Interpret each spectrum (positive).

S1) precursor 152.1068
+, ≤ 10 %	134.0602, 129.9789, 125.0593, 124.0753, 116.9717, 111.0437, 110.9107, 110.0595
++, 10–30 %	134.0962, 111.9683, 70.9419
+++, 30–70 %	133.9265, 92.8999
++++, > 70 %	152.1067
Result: Composition C9H14NO+; not identified further. Retention time: 0.2 min.

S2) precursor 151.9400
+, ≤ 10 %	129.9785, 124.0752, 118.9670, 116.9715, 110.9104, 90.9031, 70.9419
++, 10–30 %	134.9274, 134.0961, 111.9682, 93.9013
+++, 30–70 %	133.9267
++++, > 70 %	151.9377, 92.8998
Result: Likely inorganic or metal-containing ion. Retention time: 0.2 min.

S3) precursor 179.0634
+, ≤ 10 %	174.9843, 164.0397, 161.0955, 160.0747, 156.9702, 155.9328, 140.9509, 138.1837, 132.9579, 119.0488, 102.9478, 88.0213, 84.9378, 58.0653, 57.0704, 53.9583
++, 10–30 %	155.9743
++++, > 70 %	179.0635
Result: No annotation. Retention time: 0.2 min.

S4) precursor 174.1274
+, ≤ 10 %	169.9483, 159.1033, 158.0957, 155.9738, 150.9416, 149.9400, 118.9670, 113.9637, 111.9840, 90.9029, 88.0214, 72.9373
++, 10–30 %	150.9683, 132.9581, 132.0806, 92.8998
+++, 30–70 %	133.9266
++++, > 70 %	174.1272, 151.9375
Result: Tentative composition C12H16N+. Much of the strong signal is not assigned to this ion. Retention time: 0.2 min.

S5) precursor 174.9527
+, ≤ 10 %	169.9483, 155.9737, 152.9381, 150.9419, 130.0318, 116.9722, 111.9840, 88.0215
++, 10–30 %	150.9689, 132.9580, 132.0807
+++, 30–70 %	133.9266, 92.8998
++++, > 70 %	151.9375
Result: Likely inorganic or metal-containing ion. Retention time: 0.3 min.

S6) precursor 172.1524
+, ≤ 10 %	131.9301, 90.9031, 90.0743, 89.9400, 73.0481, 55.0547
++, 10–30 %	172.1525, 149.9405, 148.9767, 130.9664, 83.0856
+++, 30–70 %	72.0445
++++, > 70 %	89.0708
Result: C9H19N2O+; most likely C9H18N2O as [M+H]+. No structure assigned. The selected precursor is its M+1 isotope peak. Retention time: 0.9 min.

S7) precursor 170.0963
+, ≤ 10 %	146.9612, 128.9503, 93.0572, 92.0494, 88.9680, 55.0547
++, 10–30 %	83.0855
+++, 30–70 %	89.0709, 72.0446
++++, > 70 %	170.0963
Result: Composition C12H12N+; not identified further. Retention time: 1.0 min.

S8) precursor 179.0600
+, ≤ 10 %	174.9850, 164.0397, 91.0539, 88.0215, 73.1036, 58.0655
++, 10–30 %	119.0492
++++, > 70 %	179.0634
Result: Small ions: 91.0539 C7H7+, 58.0655 C3H8N+. Possible markers: 91.0539 (benzyl or tropylium). Retention time: 1.6 min.

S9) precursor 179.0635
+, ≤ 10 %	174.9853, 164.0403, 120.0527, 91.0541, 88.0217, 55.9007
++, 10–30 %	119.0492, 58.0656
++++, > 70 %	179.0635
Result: Small ions: 91.0541 C7H7+. Possible markers: 91.0541 (benzyl or tropylium). Retention time: 1.8 min.

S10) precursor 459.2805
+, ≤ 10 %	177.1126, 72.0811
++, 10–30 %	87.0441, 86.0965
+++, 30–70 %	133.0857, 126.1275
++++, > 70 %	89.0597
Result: Small ions: 133.0857 C6H13O3+, 126.1275 C8H16N+, 89.0597 C4H9O2+, 87.0441 C4H7O2+, 86.0965 C5H12N+, 72.0811 C4H10N+. Possible markers: 133.0857 (polyethylene glycol unit), 89.0597 (polyethylene glycol unit). Ranked ion formulas (unconfirmed): C21H39N4O7+ (88% of fragment height). Retention time: 2.0 min.

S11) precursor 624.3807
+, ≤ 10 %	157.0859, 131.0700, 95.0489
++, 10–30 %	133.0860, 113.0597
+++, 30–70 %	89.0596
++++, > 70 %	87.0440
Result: Small ions: 133.0860 C6H13O3+, 131.0700 C6H11O3+, 113.0597 C6H9O2+, 89.0596 C4H9O2+, 87.0440 C4H7O2+. Possible markers: 133.0860 (polyethylene glycol unit), 89.0596 (polyethylene glycol unit). Retention time: 2.0 min.

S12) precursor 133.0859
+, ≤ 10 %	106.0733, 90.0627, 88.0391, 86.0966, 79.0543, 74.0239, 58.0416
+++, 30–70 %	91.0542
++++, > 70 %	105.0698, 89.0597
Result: Composition C6H13O3+; not identified further. Possibly formed in the source. Retention time: 2.0 min.

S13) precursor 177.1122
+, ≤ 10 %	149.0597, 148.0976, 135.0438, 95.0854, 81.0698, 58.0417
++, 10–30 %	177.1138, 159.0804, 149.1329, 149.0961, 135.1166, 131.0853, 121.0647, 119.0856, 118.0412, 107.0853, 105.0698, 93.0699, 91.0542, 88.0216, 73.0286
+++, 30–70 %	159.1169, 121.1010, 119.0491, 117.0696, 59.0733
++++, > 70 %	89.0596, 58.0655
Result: Tentative composition C8H17O4+. Retention time: 2.0 min.

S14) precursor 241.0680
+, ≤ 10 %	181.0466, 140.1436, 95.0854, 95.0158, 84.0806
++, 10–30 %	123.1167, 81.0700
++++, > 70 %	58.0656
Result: Tentative composition C9H14NaO6+. A better scan would help confirm this. Much of the strong signal is not assigned to this ion. Retention time: 2.1 min.

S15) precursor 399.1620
+, ≤ 10 %	299.0182, 253.1048 [C11H18NaO5+], 231.1208 [C9H20NaO5+], 225.0736 [C9H14NaO5+], 197.0787 [C8H14NaO4+], 175.0966 [C8H15O4+], 169.0471 [C6H10NaO4+], 157.0849 [C8H13O3+], 135.0803 [C9H11O+], 99.0436 [C5H7O2+], 55.0547 [C4H7+]
++++, > 70 %	399.1609 [C17H28NaO9+ precursor]
Result: Tentative composition C17H28NaO9+. Retention time: 2.1 min.

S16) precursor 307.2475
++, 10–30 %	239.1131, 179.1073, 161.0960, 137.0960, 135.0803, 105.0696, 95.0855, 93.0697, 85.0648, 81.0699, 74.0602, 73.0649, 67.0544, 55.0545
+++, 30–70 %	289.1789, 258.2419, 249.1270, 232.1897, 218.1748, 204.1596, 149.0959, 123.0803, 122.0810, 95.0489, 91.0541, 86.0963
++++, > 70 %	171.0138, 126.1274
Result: Small ions: 126.1274 C8H16N+, 105.0696 C8H9+, 95.0855 C7H11+, 95.0489 C6H7O+, 93.0697 C7H9+, 91.0541 C7H7+, 86.0963 C5H12N+, 85.0648 C5H9O+, 81.0699 C6H9+, 74.0602 C3H8NO+, 73.0649 C4H9O+, 67.0544 C5H7+, 55.0545 C4H7+. Possible markers: 91.0541 (benzyl or tropylium), 86.0963 (leucine or isoleucine immonium). Retention time: 2.1 min.

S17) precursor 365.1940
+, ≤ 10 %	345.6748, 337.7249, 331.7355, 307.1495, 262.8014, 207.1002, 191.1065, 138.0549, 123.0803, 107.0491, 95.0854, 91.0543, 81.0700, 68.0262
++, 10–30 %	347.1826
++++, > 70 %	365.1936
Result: Precursor loses H2O to 347.1826. Small ions: 138.0549 C7H8NO2+, 123.0803 C8H11O+, 107.0491 C7H7O+, 95.0854 C7H11+, 91.0543 C7H7+, 81.0700 C6H9+. Possible markers: 91.0543 (benzyl or tropylium). Ranked ion formulas (unconfirmed): C19H26N4NaO2+ (72% of fragment height); C15H30ClN4O4+ (72% of fragment height). Retention time: 2.1 min.

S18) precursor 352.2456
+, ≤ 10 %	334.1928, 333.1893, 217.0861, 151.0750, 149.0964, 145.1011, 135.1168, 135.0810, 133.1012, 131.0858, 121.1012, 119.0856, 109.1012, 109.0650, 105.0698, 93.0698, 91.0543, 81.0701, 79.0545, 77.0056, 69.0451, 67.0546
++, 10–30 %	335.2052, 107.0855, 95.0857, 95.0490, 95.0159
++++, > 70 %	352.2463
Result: Small ions: 149.0964 C10H13O+, 145.1011 C11H13+, 135.1168 C10H15+, 133.1012 C10H13+, 131.0858 C10H11+, 121.1012 C9H13+, 119.0856 C9H11+, 109.1012 C8H13+, 109.0650 C7H9O+, 107.0855 C8H11+, 105.0698 C8H9+, 95.0857 C7H11+, 95.0490 C6H7O+, 93.0698 C7H9+, 91.0543 C7H7+, 81.0701 C6H9+, 79.0545 C6H7+, 69.0451 C3H5N2+, 67.0546 C5H7+. Possible markers: 91.0543 (benzyl or tropylium). Retention time: 2.2 min.

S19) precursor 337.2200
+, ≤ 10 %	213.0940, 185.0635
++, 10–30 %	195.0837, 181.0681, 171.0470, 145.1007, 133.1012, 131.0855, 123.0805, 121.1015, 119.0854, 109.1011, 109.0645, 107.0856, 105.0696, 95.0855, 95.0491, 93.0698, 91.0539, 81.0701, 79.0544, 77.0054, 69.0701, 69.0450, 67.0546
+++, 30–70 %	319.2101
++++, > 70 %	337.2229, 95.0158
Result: Precursor loses H2O to 319.2101. Small ions: 145.1007 C11H13+, 133.1012 C10H13+, 131.0855 C10H11+, 123.0805 C8H11O+, 121.1015 C9H13+, 119.0854 C9H11+, 109.1011 C8H13+, 109.0645 C7H9O+, 107.0856 C8H11+, 105.0696 C8H9+, 95.0855 C7H11+, 95.0491 C6H7O+, 93.0698 C7H9+, 91.0539 C7H7+, 81.0701 C6H9+, 79.0544 C6H7+, 69.0701 C5H9+, 69.0450 C3H5N2+, 67.0546 C5H7+. Possible markers: 91.0539 (benzyl or tropylium). Retention time: 2.2 min.

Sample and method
MS platform: Q Exactive
Sample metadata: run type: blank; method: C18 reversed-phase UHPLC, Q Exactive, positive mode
Study: SEED - Rat Cecum
Tags: SEED, CMI, rat, cecum
